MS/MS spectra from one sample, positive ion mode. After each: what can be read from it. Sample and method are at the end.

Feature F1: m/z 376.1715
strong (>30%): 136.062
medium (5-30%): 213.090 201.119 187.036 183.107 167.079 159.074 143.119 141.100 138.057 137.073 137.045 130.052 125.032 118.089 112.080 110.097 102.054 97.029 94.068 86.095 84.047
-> Best ion formula, uncertain: C15H26N3O8+. This spectrum alone may not be enough to confirm it. (p = 0.65). Elutes at 1.2 min.
Structure candidates for C15H25N3O8 [M+H]+, most likely first: Val-Glu-Glu, CC(C)C(N)C(=O)NC(CCC(=O)O)C(=O)NC(CCC(=O)O)C(=O)O: 0.10 | none of these: 0.90
Peak assignments: 213.090 C14H13O2+ | 137.045 C4H9O5+ | 136.062 C7H8N2O+• | 110.097 C7H12N+ | 102.054 C4H8NO2+ | 97.029 C5H5O2+ | 86.095 C5H12N+

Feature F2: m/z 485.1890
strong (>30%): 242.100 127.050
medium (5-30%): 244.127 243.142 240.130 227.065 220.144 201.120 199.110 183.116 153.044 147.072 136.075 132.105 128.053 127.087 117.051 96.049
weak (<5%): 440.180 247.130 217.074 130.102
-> Best ion formula, uncertain: C20H29N4O10+. This scan alone may not settle the call. (p = 0.78). Elutes at 1.3 min.
Structure candidates, most likely first: Thymidine, Cc1cn(C2CC(O)C(CO)O2)c(=O)[nH]c1=O as [2M+H]+: 0.30 | Cc1cn(C2CC(O)C(CO)O2)c(=O)n(C2(C)CN(C3CC(O)C(CO)O3)C(=O)NC2=O)c1=O as [M+H]+: 0.06 | none of these: 0.64
Peak assignments: 244.127 C10H18N3O4+ | 227.065 C9H11N2O5+ | 220.144 C12H18N3O+ | 217.074 C15H9N2+ | 199.110 C14H15O+ | 183.116 C14H15+ | 136.075 C8H10NO+ | 127.087 C6H11N2O+ | 127.050 C5H7N2O2+

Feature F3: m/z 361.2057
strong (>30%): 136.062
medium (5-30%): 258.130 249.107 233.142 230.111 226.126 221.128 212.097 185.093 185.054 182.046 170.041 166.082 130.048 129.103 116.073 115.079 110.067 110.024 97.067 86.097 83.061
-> Fragments with one fitting formula: 129.103 C6H13N2O+, 110.024 C5H4NO2+, 86.097 C5H12N+, 83.061 C4H7N2+. Possible markers: 86.097 (leucine or isoleucine immonium). Elutes at 1.3 min.

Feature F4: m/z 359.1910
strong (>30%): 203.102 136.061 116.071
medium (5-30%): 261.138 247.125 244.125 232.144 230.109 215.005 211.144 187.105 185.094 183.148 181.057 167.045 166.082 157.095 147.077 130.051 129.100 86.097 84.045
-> Fragments with one fitting formula: 116.071 C5H10NO2+, 86.097 C5H12N+, 84.045 C4H6NO+. Possible markers: 86.097 (leucine or isoleucine immonium). Elutes at 1.4 min.

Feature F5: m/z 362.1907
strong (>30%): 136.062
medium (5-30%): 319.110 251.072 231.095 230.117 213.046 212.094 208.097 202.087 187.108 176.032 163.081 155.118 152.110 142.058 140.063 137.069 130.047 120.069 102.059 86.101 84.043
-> Ion C15H28N3O7+, likely [M+H]+ of C15H27N3O7; structure open. Likely class: Polypeptides. This scan alone may not settle the call. (p = 0.85). Elutes at 1.4 min.
Peak assignments: 230.117 C14H16NO2+ | 202.087 C12H12NO2+ | 187.108 C8H15N2O3+ | 155.118 C8H15N2O+ | 136.062 C7H8N2O+• | 120.069 C7H8N2+•

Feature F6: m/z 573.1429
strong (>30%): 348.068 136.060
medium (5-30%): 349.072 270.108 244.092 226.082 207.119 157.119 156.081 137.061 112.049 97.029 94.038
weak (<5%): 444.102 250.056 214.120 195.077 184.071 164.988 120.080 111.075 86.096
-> [M+H]+ of C19H25N8O11P; probably CpA, Nc1ccn(C2OC(CO)C(OP(=O)(O)OCC3OC(n4cnc5c(N)ncnc54)C(O)C3O)C2O)c(=O)n1 or a near isomer. (p = 0.83). Elutes at 2.0 min.
Structure candidates for C19H25N8O11P [M+H]+, most likely first: CpA, Nc1ccn(C2OC(CO)C(OP(=O)(O)OCC3OC(n4cnc5c(N)ncnc54)C(O)C3O)C2O)c(=O)n1: 0.09 | Nc1ccn(C2OC(COP(=O)(O)OC3C(CO)OC(n4cnc5c(N)ncnc54)C3O)C(O)C2O)c(=O)n1: 0.09 | Nc1ccn(C2OC(CO)C(O)C2OP(=O)(O)OCC2OC(n3cnc4c(N)ncnc43)C(O)C2O)c(=O)n1: 0.07 | Nc1ccn(C2OC(COP(=O)(O)OC3C(O)C(CO)OC3n3cnc4c(N)ncnc43)C(O)C2O)c(=O)n1: 0.03 | none of these: 0.72
Peak assignments: 444.102 C14H19N7O8P+ | 156.081 C11H10N+ | 120.080 C8H10N+ | 112.049 C4H6N3O+ | 97.029 C5H5O2+ | 86.096 C5H12N+

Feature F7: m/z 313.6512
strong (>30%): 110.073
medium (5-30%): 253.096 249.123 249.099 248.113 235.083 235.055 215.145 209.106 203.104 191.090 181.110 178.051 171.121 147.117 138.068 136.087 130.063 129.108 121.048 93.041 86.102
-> Unassigned. Elutes at 2.0 min.

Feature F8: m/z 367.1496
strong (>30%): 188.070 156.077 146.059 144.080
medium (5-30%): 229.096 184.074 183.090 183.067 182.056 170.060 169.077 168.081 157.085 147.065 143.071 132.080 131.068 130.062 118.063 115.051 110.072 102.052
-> [M+H]+ of C17H22N2O7; probably 1-beta-D-Glucopyranosyl-L-tryptophan, NC(Cc1cn(C2OC(CO)C(O)C(O)C2O)c2ccccc12)C(=O)O or a near isomer. Likely class: Nucleoside and nucleotide analogues. (p = 0.83). Elutes at 2.1 min.
Structure candidates for C17H22N2O7 [M+H]+, most likely first: 1-beta-D-Glucopyranosyl-L-tryptophan, NC(Cc1cn(C2OC(CO)C(O)C(O)C2O)c2ccccc12)C(=O)O: 0.33 | Tryptophan 2-C-mannoside, NC(Cc1c(C2OC(CO)C(O)C(O)C2O)[nH]c2ccccc12)C(=O)O: 0.25 | NC(Cc1c[nH]c2ccccc12)C(=O)OC1C(O)OC(CO)C(O)C1O: 0.05 | O=C(O)C(Cc1c[nH]c2ccccc12)NC1OC(CO)C(O)C(O)C1O: 0.03 | none of these: 0.34
Peak assignments: 229.096 C13H13N2O2+ | 188.070 C11H10NO2+ | 184.074 C9H12O4+• | 183.090 C9H13NO3+• | 183.067 C12H9NO+• | 182.056 C9H10O4+• | 170.060 C11H8NO+ | 169.077 C11H9N2+ | 168.081 C12H10N+ | 157.085 C8H13O3+ | 147.065 C6H11O4+ | 146.059 C9H8NO+ | 144.080 C10H10N+ | 143.071 C7H11O3+ | 132.080 C9H10N+ | 115.051 C4H7N2O2+

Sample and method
Species: Mus musculus
Mass spectrometer: maXis
Study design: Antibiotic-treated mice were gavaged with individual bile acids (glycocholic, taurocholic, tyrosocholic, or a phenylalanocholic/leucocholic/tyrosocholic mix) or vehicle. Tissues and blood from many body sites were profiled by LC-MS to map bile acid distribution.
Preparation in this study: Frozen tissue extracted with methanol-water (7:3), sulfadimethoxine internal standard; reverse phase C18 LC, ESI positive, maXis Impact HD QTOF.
Sample: treatment: gavage of Taurocholic acid; material: jejunum; background: antibiotic treated (ampicillin, vancomycin, neomycin, metronidazole); health: healthy; extract: methanol-water (7:3); method: C18 reverse phase, ESI positive, maXis Impact HD
Project: Antibiotic Mice All Tissue
